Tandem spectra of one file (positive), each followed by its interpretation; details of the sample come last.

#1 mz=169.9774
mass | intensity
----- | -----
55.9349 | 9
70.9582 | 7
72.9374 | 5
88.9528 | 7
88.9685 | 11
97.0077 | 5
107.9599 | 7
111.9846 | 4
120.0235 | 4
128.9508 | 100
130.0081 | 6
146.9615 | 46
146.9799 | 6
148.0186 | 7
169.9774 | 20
Reads as inorganic or metal-containing ion. Confidence 0.80. Retention 2.5 min.

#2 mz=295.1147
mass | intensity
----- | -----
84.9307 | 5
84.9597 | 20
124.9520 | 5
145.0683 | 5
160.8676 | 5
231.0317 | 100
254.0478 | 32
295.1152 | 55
Composition C13H20NaO6+; not identified further. This scan alone may not settle the call. Much of the strong signal is not assigned to this ion. Retention 2.5 min.

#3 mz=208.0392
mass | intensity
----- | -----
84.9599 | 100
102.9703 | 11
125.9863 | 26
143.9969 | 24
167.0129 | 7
Reads as calcium adduct ion (CaC7H10N3O2+). Confidence 0.80. Retention 2.4 min.

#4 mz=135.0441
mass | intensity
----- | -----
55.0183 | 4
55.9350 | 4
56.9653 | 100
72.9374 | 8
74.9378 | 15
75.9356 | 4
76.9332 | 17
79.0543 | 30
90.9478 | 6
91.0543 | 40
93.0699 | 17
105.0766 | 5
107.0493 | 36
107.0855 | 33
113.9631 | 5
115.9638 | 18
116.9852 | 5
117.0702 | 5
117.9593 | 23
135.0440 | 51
Composition C8H7O2+; not identified further. This scan alone may not settle the call. Much of the strong signal is not assigned to this ion. Retention 2.3 min.

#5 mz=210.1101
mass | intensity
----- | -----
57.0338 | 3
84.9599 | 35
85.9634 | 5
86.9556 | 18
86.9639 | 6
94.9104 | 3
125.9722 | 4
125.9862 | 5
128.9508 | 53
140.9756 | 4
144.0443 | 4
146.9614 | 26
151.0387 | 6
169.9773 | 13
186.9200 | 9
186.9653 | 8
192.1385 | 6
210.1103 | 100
Reads as inorganic or metal-containing ion. Confidence 0.80. Retention 2.6 min.

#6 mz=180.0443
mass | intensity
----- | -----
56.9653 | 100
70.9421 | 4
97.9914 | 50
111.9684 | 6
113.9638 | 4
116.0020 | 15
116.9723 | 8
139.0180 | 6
Reads as calcium adduct ion (CaC6H10N3O+). Confidence 0.94. Retention 2.3 min.

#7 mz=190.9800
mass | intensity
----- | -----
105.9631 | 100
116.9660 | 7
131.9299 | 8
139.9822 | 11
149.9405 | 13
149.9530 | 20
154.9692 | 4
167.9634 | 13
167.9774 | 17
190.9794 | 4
Reads as inorganic or metal-containing ion. Confidence 0.80. Retention 2.3 min.

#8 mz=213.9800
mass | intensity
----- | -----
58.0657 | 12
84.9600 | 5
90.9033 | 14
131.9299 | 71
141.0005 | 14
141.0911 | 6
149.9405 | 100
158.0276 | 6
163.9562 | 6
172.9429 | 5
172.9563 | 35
Reads as inorganic or metal-containing ion. Confidence 0.80. Retention 2.4 min.

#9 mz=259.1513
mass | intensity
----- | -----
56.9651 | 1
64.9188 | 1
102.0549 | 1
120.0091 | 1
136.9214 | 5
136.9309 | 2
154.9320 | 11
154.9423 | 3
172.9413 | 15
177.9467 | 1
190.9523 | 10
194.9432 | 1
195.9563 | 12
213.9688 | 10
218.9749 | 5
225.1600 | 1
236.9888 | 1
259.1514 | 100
Reads as inorganic or metal-containing ion. Confidence 0.80. Retention 2.6 min.

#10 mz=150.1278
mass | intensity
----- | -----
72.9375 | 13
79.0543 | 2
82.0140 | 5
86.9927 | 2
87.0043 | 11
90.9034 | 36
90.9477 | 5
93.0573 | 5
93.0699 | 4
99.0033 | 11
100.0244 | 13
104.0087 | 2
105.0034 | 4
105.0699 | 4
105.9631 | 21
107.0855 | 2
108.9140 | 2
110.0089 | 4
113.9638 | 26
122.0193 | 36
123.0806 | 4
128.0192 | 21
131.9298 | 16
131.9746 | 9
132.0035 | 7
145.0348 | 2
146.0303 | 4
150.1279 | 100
Tentative composition C10H16N+. Much of the strong signal is not assigned to this ion. Retention 2.5 min.

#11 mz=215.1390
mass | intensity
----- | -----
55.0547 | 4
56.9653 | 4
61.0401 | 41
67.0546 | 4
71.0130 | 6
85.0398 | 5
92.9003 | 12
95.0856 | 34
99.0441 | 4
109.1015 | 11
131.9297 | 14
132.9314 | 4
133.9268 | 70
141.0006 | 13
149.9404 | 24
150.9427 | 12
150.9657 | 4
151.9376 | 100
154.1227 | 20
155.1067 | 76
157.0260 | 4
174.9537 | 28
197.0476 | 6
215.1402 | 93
Composition C10H19N2O3+; not identified further. This scan alone may not settle the call. Retention 2.6 min.

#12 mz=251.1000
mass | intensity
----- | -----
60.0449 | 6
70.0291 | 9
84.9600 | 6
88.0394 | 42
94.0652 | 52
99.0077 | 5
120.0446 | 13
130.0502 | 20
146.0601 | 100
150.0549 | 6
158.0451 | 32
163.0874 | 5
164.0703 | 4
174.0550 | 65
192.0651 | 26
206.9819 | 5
Fragments with one fitting formula: 158.0451 C6H8NO4+, 130.0502 C5H8NO3+, 94.0652 C6H8N+, 88.0394 C3H6NO2+, 70.0291 C3H4NO+, 60.0449 C2H6NO+. No formula scored well. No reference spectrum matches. Retention 2.5 min.

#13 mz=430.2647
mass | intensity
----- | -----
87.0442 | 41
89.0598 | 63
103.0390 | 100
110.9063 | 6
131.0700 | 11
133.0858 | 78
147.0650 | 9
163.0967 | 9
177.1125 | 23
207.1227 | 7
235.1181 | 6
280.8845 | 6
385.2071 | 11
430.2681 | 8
Tentatively CCOC(=O)COCCOCCOCCOCCOCCOCCOCCO (C18H36O10, [M+NH4]+). Class: Carboxylic acids and derivatives. Confidence 0.69. Retention 2.5 min.
Assigned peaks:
- 87.0442 C4H7O2+
- 89.0598 C4H9O2+
- 103.0390 C4H7O3+
- 131.0700 C6H11O3+
- 133.0858 C6H13O3+
- 147.0650 C6H11O4+
- 163.0967 C7H15O4+
- 177.1125 C8H17O4+
- 207.1227 C9H19O5+
- 235.1181 C10H19O6+
- 385.2071 C16H33O10+ loss of C2H7N
- 430.2681 precursor
Structure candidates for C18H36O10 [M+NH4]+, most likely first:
- CCOC(=O)COCCOCCOCCOCCOCCOCCOCCO: 0.69
- COC(=O)CCOCCOCCOCCOCCOCCOCCOCCO: 0.05
- not listed: 0.26

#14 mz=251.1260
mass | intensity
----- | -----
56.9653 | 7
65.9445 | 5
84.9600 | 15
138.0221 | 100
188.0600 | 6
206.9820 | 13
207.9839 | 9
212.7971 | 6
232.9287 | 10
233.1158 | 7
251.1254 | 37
Tentative composition C12H20NaO4+. This scan alone may not settle the call. Much of the strong signal is not assigned to this ion. Retention 2.4 min.

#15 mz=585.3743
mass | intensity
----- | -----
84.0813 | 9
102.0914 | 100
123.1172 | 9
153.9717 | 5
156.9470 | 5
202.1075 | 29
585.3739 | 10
Tentative composition C30H53N2O9+. Confidence 0.69. Retention 2.3 min.
Assigned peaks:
- 84.0813 C5H10N+
- 102.0914 C5H12NO+
- 123.1172 C9H15+
- 202.1075 C9H16NO4+
- 585.3739 precursor
Structure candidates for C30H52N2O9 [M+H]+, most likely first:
- CC1(C)CC(OC(=O)CCC(=O)OC2CC(C)(C)N(CCOC(=O)CCC(=O)O)C(C)(C)C2)CC(C)(C)N1CCO (in silico): 0.10
- not listed: 0.90

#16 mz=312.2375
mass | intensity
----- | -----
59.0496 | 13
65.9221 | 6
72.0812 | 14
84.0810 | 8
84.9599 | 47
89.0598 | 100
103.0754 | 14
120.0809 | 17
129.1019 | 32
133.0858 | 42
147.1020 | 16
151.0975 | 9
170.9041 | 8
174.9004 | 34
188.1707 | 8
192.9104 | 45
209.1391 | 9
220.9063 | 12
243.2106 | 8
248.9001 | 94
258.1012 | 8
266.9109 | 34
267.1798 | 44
Tentative composition C14H34NO6+. The call may need more than this one scan. Much of the strong signal is not assigned to this ion. Retention 2.4 min.

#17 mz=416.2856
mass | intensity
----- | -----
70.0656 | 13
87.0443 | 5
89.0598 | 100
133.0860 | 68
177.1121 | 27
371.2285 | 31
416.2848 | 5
Likely formula C18H38O9 ([M+NH4]+, ion C18H42NO9+). Class: Organooxygen compounds. Confidence 0.82. Retention 2.5 min.
Assigned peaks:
- 87.0443 C4H7O2+
- 89.0598 C4H9O2+
- 133.0860 C6H13O3+
- 177.1121 C8H17O4+
- 371.2285 C16H35O9+ loss of C2H7N
- 416.2848 precursor
Structure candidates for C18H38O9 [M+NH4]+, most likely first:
- 3,6,9,12,15,18,21,24-octaoxahexacosan-1-ol, CCOCCOCCOCCOCCOCCOCCOCCOCCO: 0.41
- not listed: 0.59

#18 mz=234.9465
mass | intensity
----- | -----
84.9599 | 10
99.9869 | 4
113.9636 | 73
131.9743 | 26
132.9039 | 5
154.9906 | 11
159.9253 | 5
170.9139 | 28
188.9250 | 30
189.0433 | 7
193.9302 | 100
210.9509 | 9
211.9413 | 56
Reads as inorganic or metal-containing ion. Confidence 0.80. Retention 2.5 min.

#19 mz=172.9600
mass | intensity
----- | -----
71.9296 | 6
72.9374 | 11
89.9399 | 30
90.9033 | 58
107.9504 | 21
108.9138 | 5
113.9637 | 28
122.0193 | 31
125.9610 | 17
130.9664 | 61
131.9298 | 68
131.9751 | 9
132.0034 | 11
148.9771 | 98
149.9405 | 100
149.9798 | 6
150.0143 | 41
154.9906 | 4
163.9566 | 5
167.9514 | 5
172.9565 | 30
Reads as inorganic or metal-containing ion. Confidence 0.80. Retention 2.5 min.

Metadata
Source: Mus musculus
Mass spectrometer: Q Exactive
Preparation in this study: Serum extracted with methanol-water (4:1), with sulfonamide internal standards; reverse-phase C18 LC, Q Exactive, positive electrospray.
Sample metadata: method: C18 reverse phase, positive mode, Q Exactive; extract: methanol-water (4:1); strain: C57BL/6N; treatment: sleep deprivation; material: serum
Dataset: ONR Primary - plasma
Accession: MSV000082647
